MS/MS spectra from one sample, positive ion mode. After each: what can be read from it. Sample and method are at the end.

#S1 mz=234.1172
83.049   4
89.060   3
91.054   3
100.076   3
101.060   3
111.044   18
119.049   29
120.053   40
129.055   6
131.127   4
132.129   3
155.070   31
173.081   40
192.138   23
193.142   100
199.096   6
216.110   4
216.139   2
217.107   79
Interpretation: By mass alone: 129.055 C6H9O3+. Retention 8.0 min.

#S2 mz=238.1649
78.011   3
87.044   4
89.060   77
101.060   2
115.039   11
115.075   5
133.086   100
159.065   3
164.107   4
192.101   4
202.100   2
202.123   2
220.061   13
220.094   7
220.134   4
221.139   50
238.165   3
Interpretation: Likely 15-Crown-5, C1COCCOCCOCCOCCO1 (C10H20O5, [M+NH4]+). Retention 3.2 min.
Chance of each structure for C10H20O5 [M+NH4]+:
- 0.71 15-Crown-5, C1COCCOCCOCCOCCO1
- 0.29 other
Peak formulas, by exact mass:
- 238.165: C10H24NO5+ (precursor)
- 221.139: C10H21O5+ (loss of NH3)
- 133.086: C6H13O3+ (loss of C4H11NO2)
- 115.075: C6H11O2+ (loss of C4H13NO3)
- 115.039: C5H7O3+ (loss of C5H17NO2)
- 89.060: C4H9O2+ (loss of C6H15NO3)

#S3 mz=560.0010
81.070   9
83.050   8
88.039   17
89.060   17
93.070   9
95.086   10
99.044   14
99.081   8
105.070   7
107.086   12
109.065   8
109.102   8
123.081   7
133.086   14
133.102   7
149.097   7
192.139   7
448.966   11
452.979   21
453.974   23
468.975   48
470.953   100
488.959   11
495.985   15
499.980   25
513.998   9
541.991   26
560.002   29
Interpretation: Mass differences fit H2O to 541.991, C2H4O2 to 499.980, CH2O2 + H2O to 495.985. By mass alone: 133.102 C10H13+, 133.086 C6H13O3+, 123.081 C8H11O+, 109.102 C8H13+, 109.065 C7H9O+, 107.086 C8H11+, 105.070 C8H9+, 99.081 C6H11O+, 99.044 C5H7O2+, 95.086 C7H11+, 93.070 C7H9+, 89.060 C4H9O2+, 88.039 C3H6NO2+, 83.050 C5H7O+, 81.070 C6H9+. Retention 8.4 min.

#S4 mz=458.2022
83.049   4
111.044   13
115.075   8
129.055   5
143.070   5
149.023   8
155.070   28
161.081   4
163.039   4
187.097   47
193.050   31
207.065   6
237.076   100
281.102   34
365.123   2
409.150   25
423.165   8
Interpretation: Likely formula C21H28O10 ([M+NH4]+, ion C21H32NO10+). Retention 8.1 min.
Peak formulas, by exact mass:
- 423.165: C21H27O9+ (loss of H2O + NH3)
- 409.150: C20H25O9+ (loss of CH7NO)
- 281.102: C14H17O6+ (loss of C7H15NO4)
- 237.076: C12H13O5+
- 207.065: C11H11O4+
- 193.050: C10H9O4+
- 187.097: C9H15O4+
- 155.070: C8H11O3+
- 149.023: C8H5O3+
- 143.070: C7H11O3+
- 129.055: C6H9O3+
- 115.075: C6H11O2+
- 111.044: C6H7O2+
- 83.049: C5H7O+

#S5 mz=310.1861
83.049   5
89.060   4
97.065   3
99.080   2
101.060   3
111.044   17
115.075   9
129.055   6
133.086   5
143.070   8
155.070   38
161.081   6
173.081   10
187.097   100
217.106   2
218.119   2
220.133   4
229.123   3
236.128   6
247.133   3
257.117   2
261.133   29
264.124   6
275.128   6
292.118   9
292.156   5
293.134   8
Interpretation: Likely formula C13H24O7 ([M+NH4]+, ion C13H28NO7+). Much of the strong signal is not assigned to this ion. Retention 5.3 min.

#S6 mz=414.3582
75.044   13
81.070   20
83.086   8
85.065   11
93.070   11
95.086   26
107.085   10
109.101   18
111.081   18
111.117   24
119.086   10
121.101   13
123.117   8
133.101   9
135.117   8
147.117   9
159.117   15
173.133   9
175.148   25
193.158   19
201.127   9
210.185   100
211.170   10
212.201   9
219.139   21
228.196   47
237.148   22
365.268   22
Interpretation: Best ion formula, uncertain: C24H48NO4+. Retention 11.3 min.
Peak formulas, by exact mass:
- 228.196: C13H26NO2+ (loss of C11H22O2)
- 219.139: C14H19O2+ (loss of C10H29NO2)
- 212.201: C13H26NO+
- 211.170: C13H23O2+
- 210.185: C13H24NO+
- 201.127: C14H17O+
- 193.158: C13H21O+
- 175.148: C13H19+
- 173.133: C13H17+
- 159.117: C12H15+
- 147.117: C11H15+
- 135.117: C10H15+
- 133.101: C10H13+
- 123.117: C9H15+
- 121.101: C9H13+
- 119.086: C9H11+
- 111.117: C8H15+
- 111.081: C7H11O+
- 109.101: C8H13+
- 107.085: C8H11+
- 95.086: C7H11+
- 93.070: C7H9+
- 85.065: C5H9O+
- 83.086: C6H11+
- 81.070: C6H9+
- 75.044: C3H7O2+

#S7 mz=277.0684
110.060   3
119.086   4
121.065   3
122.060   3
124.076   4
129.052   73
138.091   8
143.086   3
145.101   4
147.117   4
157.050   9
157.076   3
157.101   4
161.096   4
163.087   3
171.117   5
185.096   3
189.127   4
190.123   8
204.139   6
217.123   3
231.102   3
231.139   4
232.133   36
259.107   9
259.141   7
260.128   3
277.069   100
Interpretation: Likely formula C12H14O6 ([M+Na]+, ion C12H14NaO6+). Likely class: Benzene and substituted derivatives. A better scan would help confirm this. Retention 4.5 min.
Chance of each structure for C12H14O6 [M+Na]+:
- 0.24 2-[2-(2-hydroxyethoxy)ethoxycarbonyl]benzoic acid, O=C(O)c1ccccc1C(=O)OCCOCCO
- 0.76 other
Peak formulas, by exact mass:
- 277.069: C12H14NaO6+ (precursor)
- 157.050: C7H9O4+ (loss of C5H5NaO2)
- 129.052: C4H10NaO3+ (loss of C8H4O3)
- 121.065: C8H9O+ (loss of C4H5NaO5)
- 119.086: C9H11+ (loss of C3H3NaO6)

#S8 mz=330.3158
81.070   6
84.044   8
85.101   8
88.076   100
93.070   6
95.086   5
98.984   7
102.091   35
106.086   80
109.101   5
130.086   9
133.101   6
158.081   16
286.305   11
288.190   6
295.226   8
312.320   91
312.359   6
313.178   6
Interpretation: The ion is C23H40N+. A better scan would help confirm this. Retention 10.0 min.

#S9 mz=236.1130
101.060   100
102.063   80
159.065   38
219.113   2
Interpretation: Likely triacetin, CC(=O)OCC(COC(C)=O)OC(C)=O (C9H14O6, [M+NH4]+). Retention 5.3 min.
Chance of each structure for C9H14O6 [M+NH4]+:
- 0.71 triacetin, CC(=O)OCC(COC(C)=O)OC(C)=O
- 0.06 1,1-diacetyloxypropan-2-yl acetate, CC(=O)OC(C)C(OC(C)=O)OC(C)=O
- 0.23 other
Peak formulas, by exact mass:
- 159.065: C7H11O4+ (loss of C2H7NO2)
- 101.060: C5H9O2+ (loss of C4H9NO4)

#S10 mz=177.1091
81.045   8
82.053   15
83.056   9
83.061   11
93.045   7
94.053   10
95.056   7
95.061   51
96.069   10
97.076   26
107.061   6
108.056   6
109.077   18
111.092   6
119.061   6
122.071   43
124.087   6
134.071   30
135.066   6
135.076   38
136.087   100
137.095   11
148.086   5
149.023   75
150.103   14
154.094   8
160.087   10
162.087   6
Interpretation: By mass alone: 111.092 C6H11N2+. Retention 12.6 min.

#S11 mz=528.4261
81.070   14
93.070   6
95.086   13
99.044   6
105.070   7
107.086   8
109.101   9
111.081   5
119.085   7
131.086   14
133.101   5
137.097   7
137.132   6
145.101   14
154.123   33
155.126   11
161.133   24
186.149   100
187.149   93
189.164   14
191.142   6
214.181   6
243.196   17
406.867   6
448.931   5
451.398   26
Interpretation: Best ion formula, uncertain: C30H58NO6+. Retention 12.2 min.
Peak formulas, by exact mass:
- 243.196: C14H27O3+
- 214.181: C12H24NO2+
- 189.164: C14H21+
- 186.149: C10H20NO2+
- 161.133: C12H17+
- 154.123: C9H16NO+
- 145.101: C11H13+
- 137.132: C10H17+
- 137.097: C9H13O+
- 133.101: C10H13+
- 131.086: C10H11+
- 119.085: C9H11+
- 111.081: C7H11O+
- 109.101: C8H13+
- 107.086: C8H11+
- 105.070: C8H9+
- 99.044: C5H7O2+
- 95.086: C7H11+
- 93.070: C7H9+
- 81.070: C6H9+

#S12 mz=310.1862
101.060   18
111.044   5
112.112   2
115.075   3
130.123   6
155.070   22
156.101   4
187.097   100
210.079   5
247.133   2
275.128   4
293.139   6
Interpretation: The ion is C13H28NO7+. A better scan would help confirm this. Much of the strong signal is not assigned to this ion. Retention 6.7 min.

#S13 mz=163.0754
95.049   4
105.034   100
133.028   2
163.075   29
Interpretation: The ion is C10H11O2+. A better scan would help confirm this. Retention 7.5 min.
Peak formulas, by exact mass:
- 163.075: C10H11O2+ (precursor)
- 105.034: C7H5O+ (loss of C3H6O)

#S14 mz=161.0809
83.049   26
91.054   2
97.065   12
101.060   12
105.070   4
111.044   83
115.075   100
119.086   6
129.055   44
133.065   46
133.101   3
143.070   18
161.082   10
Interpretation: Tentatively Methyl hexanedioate, COC(=O)CCCCC(=O)O or a related isomer (C7H12O4, [M+H]+). Retention 5.7 min.
Chance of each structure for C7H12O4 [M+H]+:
- 0.14 Methyl hexanedioate, COC(=O)CCCCC(=O)O
- 0.07 pimelic acid, O=C(O)CCCCCC(=O)O
- 0.79 other
Peak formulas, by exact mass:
- 161.082: C7H13O4+ (precursor)
- 143.070: C7H11O3+ (loss of H2O)
- 129.055: C6H9O3+ (loss of CH4O)
- 115.075: C6H11O2+ (loss of CH2O2)
- 111.044: C6H7O2+ (loss of CH6O2)
- 101.060: C5H9O2+ (loss of C2H4O2)
- 97.065: C6H9O+ (loss of CH2O2 + H2O)
- 83.049: C5H7O+ (loss of C2H6O3)

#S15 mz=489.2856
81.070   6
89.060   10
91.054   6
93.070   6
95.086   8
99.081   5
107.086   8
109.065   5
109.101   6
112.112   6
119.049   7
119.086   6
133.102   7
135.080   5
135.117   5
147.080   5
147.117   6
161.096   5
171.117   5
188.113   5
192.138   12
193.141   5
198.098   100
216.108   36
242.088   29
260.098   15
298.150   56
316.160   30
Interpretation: By mass alone: 171.117 C13H15+, 147.117 C11H15+, 135.117 C10H15+, 135.080 C9H11O+, 133.102 C10H13+, 119.086 C9H11+, 112.112 C7H14N+, 109.101 C8H13+, 109.065 C7H9O+, 107.086 C8H11+, 99.081 C6H11O+, 95.086 C7H11+, 93.070 C7H9+, 91.054 C7H7+, 89.060 C4H9O2+, 81.070 C6H9+. Retention 8.0 min.

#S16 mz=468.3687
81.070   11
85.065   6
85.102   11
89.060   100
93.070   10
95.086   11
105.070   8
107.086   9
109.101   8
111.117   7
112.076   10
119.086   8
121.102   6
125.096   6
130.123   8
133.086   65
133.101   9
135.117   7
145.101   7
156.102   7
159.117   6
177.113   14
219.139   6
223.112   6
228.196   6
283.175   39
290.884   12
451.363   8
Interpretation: Likely formula C27H46O5 ([M+NH4]+, ion C27H50NO5+). Retention 11.1 min.
Peak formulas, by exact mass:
- 228.196: C13H26NO2+
- 223.112: C16H15O+
- 159.117: C12H15+
- 156.102: C8H14NO2+
- 145.101: C11H13+
- 135.117: C10H15+
- 133.101: C10H13+
- 125.096: C8H13O+
- 121.102: C9H13+
- 119.086: C9H11+
- 111.117: C8H15+
- 109.101: C8H13+
- 107.086: C8H11+
- 105.070: C8H9+
- 95.086: C7H11+
- 93.070: C7H9+
- 85.102: C6H13+
- 85.065: C5H9O+
- 81.070: C6H9+

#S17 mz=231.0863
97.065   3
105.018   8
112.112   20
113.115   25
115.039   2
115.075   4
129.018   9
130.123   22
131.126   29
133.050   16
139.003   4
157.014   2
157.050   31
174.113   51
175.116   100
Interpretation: Best ion formula, uncertain: C10H15O6+. This ion alone may not settle the call. Much of the strong signal is not assigned to this ion. Retention 4.7 min.

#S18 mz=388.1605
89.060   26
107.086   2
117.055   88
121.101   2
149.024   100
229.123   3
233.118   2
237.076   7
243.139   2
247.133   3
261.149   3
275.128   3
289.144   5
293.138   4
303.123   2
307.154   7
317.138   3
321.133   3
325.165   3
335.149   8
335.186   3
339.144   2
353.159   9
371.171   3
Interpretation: Likely formula C17H22O9 ([M+NH4]+, ion C17H26NO9+). Retention 6.2 min.
Peak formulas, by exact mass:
- 293.138: C16H21O5+ (loss of CH5NO4)
- 237.076: C12H13O5+ (loss of C5H13NO4)
- 149.024: C8H5O3+
- 117.055: C5H9O3+
- 89.060: C4H9O2+

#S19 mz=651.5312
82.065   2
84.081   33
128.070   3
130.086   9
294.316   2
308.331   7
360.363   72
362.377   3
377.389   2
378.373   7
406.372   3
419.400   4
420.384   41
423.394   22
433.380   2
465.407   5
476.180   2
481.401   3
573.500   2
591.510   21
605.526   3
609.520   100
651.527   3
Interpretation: Best ion formula, uncertain: C38H71N2O6+. Retention 12.9 min.
Peak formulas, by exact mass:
- 651.527: C38H71N2O6+ (precursor)
- 609.520: C36H69N2O5+ (loss of C2H2O)
- 591.510: C36H67N2O4+ (loss of C2H4O2)
- 465.407: C28H53N2O3+ (loss of C10H18O3)
- 423.394: C26H51N2O2+
- 420.384: C27H50NO2+
- 419.400: C27H51N2O+
- 378.373: C25H48NO+
- 360.363: C25H46N+
- 308.331: C21H42N+
- 130.086: C6H12NO2+
- 84.081: C5H10N+

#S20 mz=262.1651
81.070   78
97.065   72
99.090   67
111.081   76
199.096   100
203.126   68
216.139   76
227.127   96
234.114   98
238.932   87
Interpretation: Best ion formula, uncertain: C12H24NO5+. Retention 14.5 min.
Peak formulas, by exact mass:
- 227.127: C12H19O4+ (loss of H2O + NH3)
- 199.096: C10H15O4+ (loss of C2H9NO)
- 111.081: C7H11O+ (loss of C5H13NO4)
- 97.065: C6H9O+ (loss of C6H15NO4)
- 81.070: C6H9+ (loss of C6H15NO5)

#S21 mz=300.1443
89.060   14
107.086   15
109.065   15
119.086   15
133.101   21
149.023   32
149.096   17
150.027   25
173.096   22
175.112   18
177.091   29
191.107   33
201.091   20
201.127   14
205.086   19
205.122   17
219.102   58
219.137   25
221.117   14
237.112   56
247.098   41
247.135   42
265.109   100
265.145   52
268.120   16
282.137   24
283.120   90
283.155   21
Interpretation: Likely formula C14H18O6 ([M+NH4]+, ion C14H22NO6+). Retention 4.5 min.
Peak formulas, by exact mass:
- 237.112: C13H17O4+ (loss of CH5NO2)
- 221.117: C13H17O3+ (loss of CH5NO3)
- 219.102: C13H15O3+ (loss of CH7NO3)
- 205.122: C13H17O2+ (loss of CH5NO4)
- 205.086: C12H13O3+ (loss of C2H9NO3)
- 201.091: C13H13O2+ (loss of CH9NO4)
- 191.107: C12H15O2+ (loss of C2H7NO4)
- 177.091: C11H13O2+ (loss of C3H9NO4)
- 175.112: C12H15O+ (loss of C2H7NO5)
- 173.096: C12H13O+ (loss of C2H9NO5)
- 149.096: C10H13O+ (loss of C4H9NO5)
- 149.023: C8H5O3+ (loss of C6H17NO3)
- 133.101: C10H13+ (loss of C4H9NO6)
- 119.086: C9H11+ (loss of C5H11NO6)
- 109.065: C7H9O+ (loss of C7H13NO5)
- 107.086: C8H11+ (loss of C6H11NO6)
- 89.060: C4H9O2+

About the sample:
Source given for the study: environmental samples
MS platform: Q Exactive
Preparation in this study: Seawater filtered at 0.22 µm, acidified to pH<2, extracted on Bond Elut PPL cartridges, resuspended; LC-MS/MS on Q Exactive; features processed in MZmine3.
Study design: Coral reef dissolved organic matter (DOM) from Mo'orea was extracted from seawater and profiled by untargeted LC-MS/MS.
Setting: coral reef, Mo'orea
Material: seawater DOM (PPL extract)
Method: Q Exactive LC-MS/MS, PPL extract
Title: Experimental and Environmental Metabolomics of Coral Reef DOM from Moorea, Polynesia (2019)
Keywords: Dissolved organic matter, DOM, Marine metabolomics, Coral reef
